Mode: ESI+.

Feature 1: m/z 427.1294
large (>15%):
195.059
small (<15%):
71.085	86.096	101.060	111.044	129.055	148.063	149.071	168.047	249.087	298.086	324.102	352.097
Neutral losses: C2H5NO2 to 352.097, C5H7NO3 to 298.086. Tentative formulas, best first: C17H23N4O7S+ (score 0.35, explains 97%). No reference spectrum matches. RT = 205 s

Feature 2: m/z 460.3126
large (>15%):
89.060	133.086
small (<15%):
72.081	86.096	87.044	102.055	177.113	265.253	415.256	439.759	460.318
C20H46NO10+; most likely C20H42O10 as [M+NH4]+. No structure assigned. Class: Organooxygen compounds. Confidence 0.87. RT = 213 s.
Annotated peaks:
- 87.044 = C4H7O2+
- 89.060 = C4H9O2+
- 133.086 = C6H13O3+
- 177.113 = C8H17O4+
Possible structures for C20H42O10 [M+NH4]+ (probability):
- PEG-10EO, CCOCCOCCOCCOCCOCCOCCOCCOCCOCCO 0.39
- other 0.61

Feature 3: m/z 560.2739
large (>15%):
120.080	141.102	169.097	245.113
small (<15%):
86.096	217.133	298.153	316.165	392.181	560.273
[M+H]+ of C27H37N5O8; probably CC(N)C(=O)N1CCCC1C(=O)NC(Cc1ccccc1)C(=O)N1CCCC1C(=O)NC(CCC(=O)O)C(=O)O or a near isomer. Class: Polypeptides. Confidence 0.77. RT = 212 s.
Annotated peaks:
- 120.080 = C8H10N+
- 141.102 = C7H13N2O+
- 169.097 = C8H13N2O2+
- 217.133 = C13H17N2O+
- 245.113 = C10H17N2O5+
- 316.165 = C17H22N3O3+
- 392.181 = C19H26N3O6+ loss of C8H12N2O2
- 560.273 = precursor
Possible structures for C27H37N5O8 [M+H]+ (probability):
- CC(N)C(=O)N1CCCC1C(=O)NC(Cc1ccccc1)C(=O)N1CCCC1C(=O)NC(CCC(=O)O)C(=O)O 0.77
- other 0.23

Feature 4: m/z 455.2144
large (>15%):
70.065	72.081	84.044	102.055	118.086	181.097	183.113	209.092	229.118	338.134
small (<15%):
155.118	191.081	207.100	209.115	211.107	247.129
C20H31N4O8+; most likely C20H30N4O8 as [M+H]+. No structure assigned. Class: Polypeptides. Confidence 0.87. RT = 199 s.
Annotated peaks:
- 70.065 = C4H8N+
- 72.081 = C4H10N+
- 84.044 = C4H6NO+
- 102.055 = C4H8NO2+
- 118.086 = C5H12NO2+
- 181.097 = C9H13N2O2+
- 183.113 = C9H15N2O2+
- 191.081 = C10H11N2O2+
- 209.092 = C10H13N2O3+
- 211.107 = C10H15N2O3+
- 229.118 = C10H17N2O4+
- 247.129 = C10H19N2O5+
- 338.134 = C15H20N3O6+ loss of C5H11NO2
Possible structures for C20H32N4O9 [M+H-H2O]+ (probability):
- CC(C)C(NC(=O)C(CCC(=O)O)NC(=O)C1CCCN1C(=O)C(N)CCC(=O)O)C(=O)O (in silico) 0.10
- other 0.90

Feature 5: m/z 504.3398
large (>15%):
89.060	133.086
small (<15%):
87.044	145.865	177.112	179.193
Tentatively OCCOCCOCCOCCOCCCCOCCOCCOCCOCCOCCO or a related isomer (C22H46O11, [M+NH4]+). Class: Organooxygen compounds. Confidence 0.52. RT = 227 s.
Annotated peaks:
- 87.044 = C4H7O2+
- 89.060 = C4H9O2+
- 133.086 = C6H13O3+
- 177.112 = C8H17O4+
Possible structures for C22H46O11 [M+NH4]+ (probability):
- CCOCCOCCOCCOCCOCCOCCOCCOCCOCCOCCO 0.30
- OCCOCCOCCOCCOCCCCOCCOCCOCCOCCOCCO 0.03
- other 0.67

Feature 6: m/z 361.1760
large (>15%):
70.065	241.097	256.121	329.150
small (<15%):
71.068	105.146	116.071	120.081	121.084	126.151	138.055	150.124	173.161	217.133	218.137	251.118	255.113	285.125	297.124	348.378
Neutral losses: CH4O to 329.150. By mass alone: 138.055 C7H8NO2+, 116.071 C5H10NO2+, 70.065 C4H8N+. Often a marker: 70.065 (proline immonium); isomers are possible. Tentative formulas, best first: C19H25N2O5+ (score 0.50, explains 75%). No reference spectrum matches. RT = 207 s

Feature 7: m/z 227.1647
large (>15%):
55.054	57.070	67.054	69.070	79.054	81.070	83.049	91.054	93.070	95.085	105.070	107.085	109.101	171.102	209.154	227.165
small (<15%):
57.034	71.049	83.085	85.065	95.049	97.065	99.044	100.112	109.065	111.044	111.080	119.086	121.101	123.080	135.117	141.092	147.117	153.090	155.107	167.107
C13H23O3+; most likely C13H22O3 as [M+H]+. No structure assigned. Confidence 0.86. RT = 206 s.
Annotated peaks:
- 55.054 = C4H7+ loss of C9H16O3
- 57.034 = C3H5O+ loss of C10H18O2
- 57.070 = C4H9+ loss of C9H14O3
- 67.054 = C5H7+ loss of C8H16O3
- 69.070 = C5H9+ loss of C8H14O3
- 71.049 = C4H7O+ loss of C9H16O2
- 79.054 = C6H7+ loss of C7H16O3
- 81.070 = C6H9+ loss of C7H14O3
- 83.049 = C5H7O+ loss of C8H16O2
- 83.085 = C6H11+ loss of C7H12O3
- 85.065 = C5H9O+ loss of C8H14O2
- 91.054 = C7H7+ loss of C6H16O3
- 93.070 = C7H9+ loss of C6H14O3
- 95.049 = C6H7O+ loss of C7H16O2
- 95.085 = C7H11+ loss of C6H12O3
- 97.065 = C6H9O+ loss of C7H14O2
- 99.044 = C5H7O2+ loss of C8H16O
- 105.070 = C8H9+ loss of C5H14O3
- 107.085 = C8H11+ loss of C5H12O3
- 109.065 = C7H9O+ loss of C6H14O2
- 109.101 = C8H13+ loss of C5H10O3
- 111.044 = C6H7O2+ loss of C7H16O
- 111.080 = C7H11O+ loss of C6H12O2
- 119.086 = C9H11+ loss of C4H12O3
- 121.101 = C9H13+ loss of C4H10O3
- 123.080 = C8H11O+ loss of C5H12O2
- 135.117 = C10H15+ loss of C3H8O3
- 141.092 = C8H13O2+ loss of C5H10O
- 147.117 = C11H15+ loss of C2H8O3
- 153.090 = C9H13O2+ loss of C4H10O
- 155.107 = C9H15O2+ loss of C4H8O
- 167.107 = C10H15O2+ loss of C3H8O
- 171.102 = C9H15O3+ loss of C4H8
- 209.154 = C13H21O2+ loss of H2O
- 227.165 = precursor

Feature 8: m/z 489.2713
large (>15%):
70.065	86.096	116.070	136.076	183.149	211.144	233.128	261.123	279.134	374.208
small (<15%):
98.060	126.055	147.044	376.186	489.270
Tentatively CC(C)CC(N)C(=O)N1CCCC1C(=O)NC(Cc1ccc(O)cc1)C(=O)N1CCCC1C(=O)O or a related isomer (C25H36N4O6, [M+H]+). Class: Polypeptides. Confidence 0.51. RT = 228 s.
Annotated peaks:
- 70.065 = C4H8N+
- 86.096 = C5H12N+
- 98.060 = C5H8NO+
- 116.070 = C5H10NO2+
- 136.076 = C8H10NO+
- 183.149 = C10H19N2O+
- 211.144 = C11H19N2O2+
- 233.128 = C13H17N2O2+
- 261.123 = C14H17N2O3+
- 279.134 = C14H19N2O4+
- 374.208 = C20H28N3O4+ loss of C5H9NO2
- 376.186 = C19H26N3O5+ loss of C6H11NO
- 489.270 = precursor
Possible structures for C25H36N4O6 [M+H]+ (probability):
- CC(C)CC(N)C(=O)N1CCCC1C(=O)NC(Cc1ccc(O)cc1)C(=O)N1CCCC1C(=O)O 0.11
- other 0.89

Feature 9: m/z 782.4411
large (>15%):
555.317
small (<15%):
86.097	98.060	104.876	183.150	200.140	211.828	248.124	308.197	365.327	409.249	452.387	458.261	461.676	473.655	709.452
Tentatively CCC(C)C(NC(=O)C(N)CC(N)=O)C(=O)N1CCCC1C(=O)N1CCCC1C(=O)NC(CC(C)C)C(=O)NC(C(=O)NC(CCC(N)=O)C(=O)O)C(C)O or a related isomer (C35H59N9O11, [M+H]+). Class: Polypeptides. Confidence 0.51. RT = 222 s.
Annotated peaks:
- 86.097 = C5H12N+
- 200.140 = C9H18N3O2+
- 308.197 = C16H26N3O3+
- 365.327 = C21H41N4O+
- 409.249 = C25H33N2O3+
Possible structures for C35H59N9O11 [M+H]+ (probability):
- CCC(C)C(NC(=O)C(N)CC(N)=O)C(=O)N1CCCC1C(=O)N1CCCC1C(=O)NC(CC(C)C)C(=O)NC(C(=O)NC(CCC(N)=O)C(=O)O)C(C)O 0.10
- other 0.90

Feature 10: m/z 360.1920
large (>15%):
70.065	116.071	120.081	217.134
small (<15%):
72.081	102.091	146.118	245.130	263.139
[M+H]+ of C19H25N3O4; probably Pro-Phe-Pro, O=C(NC(Cc1ccccc1)C(=O)N1CCCC1C(=O)O)C1CCCN1 or a near isomer. Class: Polypeptides. Confidence 0.75. RT = 205 s.
Annotated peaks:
- 70.065 = C4H8N+
- 116.071 = C5H10NO2+
- 120.081 = C8H10N+
- 146.118 = C7H16NO2+
- 217.134 = C13H17N2O+ loss of C6H9NO3
Possible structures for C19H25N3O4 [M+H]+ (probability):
- Pro-Phe-Pro, O=C(NC(Cc1ccccc1)C(=O)N1CCCC1C(=O)O)C1CCCN1 0.75
- Phe-Pro-Pro, NC(Cc1ccccc1)C(=O)N1CCCC1C(=O)N1CCCC1C(=O)O 0.05
- other 0.20

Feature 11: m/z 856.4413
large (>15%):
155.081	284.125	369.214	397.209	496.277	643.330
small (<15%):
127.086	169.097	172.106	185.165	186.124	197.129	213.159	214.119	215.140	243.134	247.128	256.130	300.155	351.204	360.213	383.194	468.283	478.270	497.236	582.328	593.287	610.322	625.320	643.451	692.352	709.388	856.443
C37H62N9O14+; most likely C37H61N9O14 as [M+H]+. No structure assigned. Class: Carboxylic acids and derivatives. Confidence 0.82. RT = 215 s.
Annotated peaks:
- 127.086 = C6H11N2O+
- 155.081 = C7H11N2O2+
- 185.165 = C10H21N2O+
- 186.124 = C8H16N3O2+
- 197.129 = C10H17N2O2+
- 856.443 = precursor
Possible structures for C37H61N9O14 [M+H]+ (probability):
- CCC(C)C(NC(=O)C(CCC(=O)O)NC(=O)CNC(=O)C1CCCN1C(=O)C(NC(=O)C(N)CC(N)=O)C(C)C)C(=O)NC(C(=O)NC(CCC(=O)O)C(=O)O)C(C)C (in silico) 0.07
- CC(C)CC(NC(=O)C(CCC(=O)O)NC(=O)CNC(=O)C1CCCN1C(=O)C(NC(=O)C(N)CC(N)=O)C(C)C)C(=O)NC(C(=O)NC(CCC(=O)O)C(=O)O)C(C)C (in silico) 0.04
- other 0.89

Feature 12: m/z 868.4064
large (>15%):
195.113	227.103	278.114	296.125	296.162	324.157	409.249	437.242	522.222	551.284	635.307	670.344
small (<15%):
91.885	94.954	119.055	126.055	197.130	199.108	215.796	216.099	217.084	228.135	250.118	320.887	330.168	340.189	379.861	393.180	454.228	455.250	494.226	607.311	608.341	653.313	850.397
Ion formula probably C37H58N9O15+. This scan alone may not settle the call. Confidence 0.77. RT = 206 s.
Annotated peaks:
- 126.055 = C6H8NO2+
- 195.113 = C10H15N2O2+
- 199.108 = C9H15N2O3+
- 217.084 = C9H9N6O+
- 228.135 = C10H18N3O3+
- 250.118 = C12H16N3O3+
- 296.162 = C15H18N7+
- 409.249 = C25H33N2O3+
- 850.397 = C37H56N9O14+ loss of H2O

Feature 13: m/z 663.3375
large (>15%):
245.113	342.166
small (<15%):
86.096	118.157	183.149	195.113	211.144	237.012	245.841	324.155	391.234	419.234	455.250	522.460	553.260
C31H47N6O10+; most likely C31H46N6O10 as [M+H]+. No structure assigned. Class: Polypeptides. Confidence 0.85. RT = 224 s.
Annotated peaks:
- 86.096 = C5H12N+
- 183.149 = C10H19N2O+
- 195.113 = C10H15N2O2+
- 324.155 = C15H22N3O5+
- 342.166 = C15H24N3O6+
- 455.250 = C21H35N4O7+

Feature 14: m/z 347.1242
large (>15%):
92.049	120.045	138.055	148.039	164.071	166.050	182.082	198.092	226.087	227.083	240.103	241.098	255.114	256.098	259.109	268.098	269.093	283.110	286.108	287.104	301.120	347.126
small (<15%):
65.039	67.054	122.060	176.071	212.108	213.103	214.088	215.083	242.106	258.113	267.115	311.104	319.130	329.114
C17H19N2O6+; most likely C17H18N2O6 as [M+H]+. No structure assigned. Confidence 0.81. RT = 216 s.
Annotated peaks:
- 65.039 = C5H5+
- 67.054 = C5H7+
- 92.049 = C6H6N+
- 120.045 = C7H6NO+
- 122.060 = C7H8NO+
- 138.055 = C7H8NO2+
- 148.039 = C8H6NO2+ loss of C9H13NO4
- 164.071 = C9H10NO2+ loss of C8H9NO4
- 166.050 = C8H8NO3+ loss of C9H11NO3
- 176.071 = C10H10NO2+ loss of C7H9NO4
- 182.082 = C9H12NO3+ loss of C8H7NO3
- 198.092 = C13H12NO+ loss of C4H7NO5
- 226.087 = C14H12NO2+ loss of C3H7NO4
- 240.103 = C15H14NO2+ loss of C2H5NO4
- 255.114 = C15H15N2O2+ loss of C2H4O4
- 256.098 = C15H14NO3+ loss of C2H5NO3
- 258.113 = C15H16NO3+ loss of C2H3NO3
- 259.109 = C14H15N2O3+ loss of C3H4O3
- 286.108 = C16H16NO4+ loss of CH3NO2
- 319.130 = C16H19N2O5+ loss of CO
- 329.114 = C17H17N2O5+ loss of H2O
- 347.126 = precursor

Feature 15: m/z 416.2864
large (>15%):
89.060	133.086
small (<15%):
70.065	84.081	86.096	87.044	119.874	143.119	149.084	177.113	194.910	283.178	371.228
C18H42NO9+; most likely C18H38O9 as [M+NH4]+. No structure assigned. Class: Organooxygen compounds. Confidence 0.81. RT = 199 s.
Annotated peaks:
- 87.044 = C4H7O2+
- 89.060 = C4H9O2+
- 133.086 = C6H13O3+
- 177.113 = C8H17O4+
- 371.228 = C16H35O9+ loss of C2H7N
Possible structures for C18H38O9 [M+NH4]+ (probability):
- 3,6,9,12,15,18,21,24-octaoxahexacosan-1-ol, CCOCCOCCOCCOCCOCCOCCOCCOCCO 0.41
- other 0.59

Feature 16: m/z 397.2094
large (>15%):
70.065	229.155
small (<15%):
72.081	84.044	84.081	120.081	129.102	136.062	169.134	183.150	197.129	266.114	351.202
C18H29N4O6+; most likely C18H28N4O6 as [M+H]+. No structure assigned. Class: Polypeptides. Confidence 0.89. RT = 215 s.
Annotated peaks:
- 70.065 = C4H8N+
- 84.081 = C5H10N+
- 169.134 = C9H17N2O+
- 183.150 = C10H19N2O+
- 229.155 = C11H21N2O3+ loss of C7H8N2O3
Possible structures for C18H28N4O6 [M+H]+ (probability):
- CCC(C)C(NC(=O)C1CCCN1C(=O)CNC(=O)C1CCC(=O)N1)C(=O)O (in silico) 0.11
- CC(C)CC(NC(=O)C1CCCN1C(=O)CNC(=O)C1CCC(=O)N1)C(=O)O (in silico) 0.03
- other 0.86

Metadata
Source: Burkholderia
Acquired on: Orbitrap ID-X
Study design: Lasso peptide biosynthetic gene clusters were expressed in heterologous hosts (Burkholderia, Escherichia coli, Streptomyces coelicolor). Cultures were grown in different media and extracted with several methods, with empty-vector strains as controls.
Medium: M20
Extract: methanol pellet extraction
Method: Orbitrap ID-X LC-MS/MS
Data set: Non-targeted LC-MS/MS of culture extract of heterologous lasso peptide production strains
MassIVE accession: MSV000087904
